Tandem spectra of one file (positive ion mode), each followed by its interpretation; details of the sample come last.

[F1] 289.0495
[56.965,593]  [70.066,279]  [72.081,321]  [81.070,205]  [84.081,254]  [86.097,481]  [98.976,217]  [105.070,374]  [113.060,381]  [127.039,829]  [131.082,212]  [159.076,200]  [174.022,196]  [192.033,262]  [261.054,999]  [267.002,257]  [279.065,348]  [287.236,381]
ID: By mass alone: 105.070 C8H9+, 86.097 C5H12N+, 84.081 C5H10N+, 81.070 C6H9+, 72.081 C4H10N+, 70.066 C4H8N+. Possible markers: 86.097 (leucine or isoleucine immonium), 84.081 (lysine or pipecolate immonium), 70.066 (proline immonium). Retention 76 s.

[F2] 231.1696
[55.055,103](C4H7+)  [56.965,136]  [67.055,102](C5H7+)  [69.070,165](C5H9+)  [70.066,297](C4H8N+)  [72.081,424](C4H10N+)  [84.045,99](C4H6NO+)  [84.081,114](C5H10N+)  [85.029,591](C4H5O2+)  [86.097,999](C5H12N+)  [91.055,138](C7H7+)  [98.097,92](C6H12N+)  [105.070,150](C8H9+)  [128.951,109]  [142.086,123](C7H12NO2+ (loss of C4H11NO))  [207.024,194]  [214.108,112]  [231.174,191](C11H23N2O3+ (precursor))
ID: Ion formula C11H23N2O3+; adduct and structure open. This scan alone may not settle the call. Confidence 0.90. Retention 78 s.

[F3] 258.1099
[55.055,160](C4H7+)  [57.071,262](C4H9+)  [67.055,155](C5H7+)  [70.066,247](C4H8N+)  [72.081,323](C4H10N+)  [81.070,190](C6H9+)  [84.081,638](C5H10N+)  [86.097,647](C5H12N+)  [91.054,152](C7H7+)  [95.086,192](C7H11+)  [104.107,800](C5H14NO+)  [110.071,270]  [125.000,212](C2H6O4P+)  [129.102,145]  [140.068,175]  [234.951,999]  [256.263,574]  [258.109,235](C8H21NO6P+ (precursor))
ID: Ion formula C8H21NO6P+; adduct and structure open. This scan alone may not settle the call. Confidence 0.90. Retention 77 s.

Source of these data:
Organism: Mus musculus
Mass spectrometer: Q Exactive Plus
Study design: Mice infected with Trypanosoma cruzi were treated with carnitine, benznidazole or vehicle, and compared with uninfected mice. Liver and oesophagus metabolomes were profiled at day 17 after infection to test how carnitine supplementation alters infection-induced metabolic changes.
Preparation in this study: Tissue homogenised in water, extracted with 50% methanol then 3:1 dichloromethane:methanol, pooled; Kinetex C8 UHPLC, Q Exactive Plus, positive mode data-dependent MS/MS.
This injection: strain: C3H/HeJ; time: 17 days after infection; method: C8 column, positive mode, Q Exactive Plus; material: oesophagus; treatment: infected, vehicle (water); health: acute Chagas disease
Study: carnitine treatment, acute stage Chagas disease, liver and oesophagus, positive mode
